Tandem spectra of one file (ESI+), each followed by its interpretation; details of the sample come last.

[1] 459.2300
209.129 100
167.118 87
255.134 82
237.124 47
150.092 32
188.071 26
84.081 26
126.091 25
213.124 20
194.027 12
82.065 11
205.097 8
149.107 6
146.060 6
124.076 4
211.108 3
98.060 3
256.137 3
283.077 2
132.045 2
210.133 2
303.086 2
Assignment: By mass alone: 167.118 C9H15N2O+, 150.092 C9H12NO+, 149.107 C9H13N2+, 84.081 C5H10N+, 82.065 C5H8N+. Often a marker: 84.081 (lysine or pipecolate immonium); isomers are possible. It comes off at 1.0 min.

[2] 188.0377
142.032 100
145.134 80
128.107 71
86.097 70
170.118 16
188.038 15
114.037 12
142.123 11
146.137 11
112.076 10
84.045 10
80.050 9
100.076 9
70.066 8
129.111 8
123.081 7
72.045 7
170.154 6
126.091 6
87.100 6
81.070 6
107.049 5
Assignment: C7H10NO3S+; most likely C7H9NO3S as [M+H]+. No structure assigned. Much of the strong signal is not assigned to this ion. It comes off at 0.8 min.

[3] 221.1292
138.092 100 C8H12NO+ (C4H5NO lost)
221.129 72 precursor
96.045 29 C5H6NO+ (C7H11NO lost)
111.044 25 C6H7O2+ (C6H10N2 lost)
101.060 25 C5H9O2+ (C7H8N2 lost)
136.076 24 C8H10NO+ (C4H7NO lost)
193.134 22 C11H17N2O+ (CO lost)
105.034 21 C7H5O+ (C5H12N2O lost)
129.055 20
203.023 17
60.045 12 C2H6NO+ (C10H11NO lost)
203.093 11
147.055 10 C8H7N2O+ (C4H10O lost)
55.055 10 C4H7+ (C8H10N2O2 lost)
83.049 10 C5H7O+ (C7H10N2O lost)
91.054 9 C7H7+ (C5H10N2O2 lost)
178.123 9 C11H16NO+ (HNCO lost)
93.070 8 C7H9+ (C5H8N2O2 lost)
119.049 8 C8H7O+ (C4H10N2O lost)
147.066 8
58.066 7 C3H8N+ (C9H9NO2 lost)
184.134 6
Assignment: Best ion formula, uncertain: C12H17N2O2+. It comes off at 0.9 min.

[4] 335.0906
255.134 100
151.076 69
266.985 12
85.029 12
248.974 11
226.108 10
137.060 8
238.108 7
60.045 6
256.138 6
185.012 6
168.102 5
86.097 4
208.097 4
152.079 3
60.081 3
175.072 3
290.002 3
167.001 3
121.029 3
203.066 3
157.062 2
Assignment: Candidate ion formulas, none certain: C12H19N2O7S+ (82% of fragment height). Mass differences fit SO3 to 255.134. By mass alone: 85.029 C4H5O2+, 60.045 C2H6NO+. It comes off at 0.9 min.

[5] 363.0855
265.118 100 C13H17N2O4+ (H2O4S lost)
137.060 67 C8H9O2+
241.119 44 C11H17N2O4+ (C2H2O4S lost)
151.076 30 C9H11O2+
188.071 28 C11H10NO2+ (C2H9NO6S lost)
102.055 24 C4H8NO2+
234.044 22 C8H12NO5S+ (C5H7NO3 lost)
254.034 21 C7H12NO7S+ (C6H7NO lost)
283.129 21 C13H19N2O5+ (SO3 lost)
217.017 19 C8H9O5S+ (C5H10N2O3 lost)
154.087 19 C8H12NO2+
86.097 18 C5H12N+
88.040 17 C3H6NO2+
224.093 15 C11H14NO4+ (C2H5NO4S lost)
60.045 15 C2H6NO+
169.050 15 C8H9O4+ (C5H10N2O4S lost)
345.077 12 C13H17N2O7S+ (H2O lost)
185.055 11 C7H9N2O4+ (C6H10O4S lost)
130.050 10 C5H8NO3+
132.102 9 C6H14NO2+
85.029 9 C4H5O2+
231.063 9 C8H11N2O6+ (C5H8O2S lost)
Assignment: C13H19N2O8S+; most likely C13H18N2O8S as [M+H]+. No structure assigned. It comes off at 1.0 min.

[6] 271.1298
183.113 100 C9H15N2O2+ (C3H4O3 lost)
225.124 39 C11H17N2O3+ (CH2O2 lost)
165.103 35 C9H13N2O+ (C3H6O4 lost)
248.974 24
185.012 21
148.112 19 C10H14N+ (C2H5NO5 lost)
266.985 16
229.119 13 C10H17N2O4+ (C2H2O lost)
209.097 12
167.002 11
84.081 11 C5H10N+ (C7H9NO5 lost)
130.050 9 C5H8NO3+ (C7H11NO2 lost)
253.119 8 C12H17N2O4+ (H2O lost)
81.070 7 C6H9+ (C6H10N2O5 lost)
139.087 6 C7H11N2O+ (C5H8O4 lost)
255.102 6
203.022 6
271.127 6 precursor
69.070 5 C5H9+
191.032 5
95.086 5 C7H11+ (C5H8N2O5 lost)
154.086 5 C8H12NO2+ (C4H7NO3 lost)
Assignment: C12H19N2O5+; most likely C12H18N2O5 as [M+H]+. No structure assigned. It comes off at 0.9 min.
Ranked candidates for C12H18N2O5 [M+H]+: CC(=O)NC(CCCCN1C(=O)CCC1=O)C(=O)O (in silico): 0.10; not listed: 0.90

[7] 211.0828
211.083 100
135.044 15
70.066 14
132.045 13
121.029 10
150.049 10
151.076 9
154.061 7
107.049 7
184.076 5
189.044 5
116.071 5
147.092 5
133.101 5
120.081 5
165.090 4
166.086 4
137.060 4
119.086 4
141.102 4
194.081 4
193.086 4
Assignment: Candidate ion formulas, none certain: C8H11N4O3+ (55% of fragment height). By mass alone: 147.092 C9H11N2+, 137.060 C8H9O2+, 120.081 C8H10N+, 119.086 C9H11+, 116.071 C5H10NO2+, 70.066 C4H8N+. Often a marker: 120.081 (phenylalanine immonium), 70.066 (proline immonium); isomers are possible. It comes off at 0.8 min.

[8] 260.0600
203.023 100
76.076 85 C3H10NO+ (C7H4O4S lost)
121.065 58 C8H9O+ (C2H5NO4S lost)
221.033 45
86.097 41
138.091 40 C8H12NO+ (C2H2O4S lost)
180.066 38 C9H10NO3+ (CH4O2S lost)
180.102 35 C10H14NO2+ (SO3 lost)
218.047 32 C8H12NO4S+ (C2H2O lost)
185.012 29
172.043 24 C7H10NO2S+ (C3H4O3 lost)
74.097 20
130.050 19 C5H8NO3+ (C5H6O2S lost)
201.022 18 C8H9O4S+ (C2H5NO lost)
121.029 17 C7H5O2+ (C3H9NO3S lost)
84.045 17 C4H6NO+ (C6H8O4S lost)
132.102 17
85.029 16 C4H5O2+ (C6H9NO3S lost)
122.027 13 C3H8NO2S+ (C7H6O3 lost)
98.060 12 C5H8NO+ (C5H6O4S lost)
260.059 12 precursor
84.081 12 C5H10N+ (C5H4O5S lost)
Assignment: Best ion formula, uncertain: C10H14NO5S+. This scan alone may not settle the call. It comes off at 0.8 min.

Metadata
Organism or sample type: Homo sapiens
Mass spectrometer: Q Exactive
Preparation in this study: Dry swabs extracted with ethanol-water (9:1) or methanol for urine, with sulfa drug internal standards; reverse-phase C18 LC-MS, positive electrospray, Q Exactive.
This injection: method: C18 positive ESI, Q Exactive; extract: methanol; material: urine; clinical group: healthy
Project: Amerindians UrbanizationGradient
Tags: feces, urine, skin, urban
Accession: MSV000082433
